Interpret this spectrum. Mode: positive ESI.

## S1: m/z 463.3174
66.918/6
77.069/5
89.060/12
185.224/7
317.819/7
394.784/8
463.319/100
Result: Tentative composition C29H44NaO3+. This ion alone may not settle the call. RT = 427 s

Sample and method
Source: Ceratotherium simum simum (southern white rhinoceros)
Mass spectrometer: Q Exactive
Sample metadata: health: healthy; material: feces; latitude and longitude as deposited: 32.88 N, 117.23 W; extract: methanol-water (1:1); method: C18 reverse phase, positive ESI, Q Exactive; sex: female; setting: zoo
Title: SD Zoo - Rhino fecal samples 2019
MassIVE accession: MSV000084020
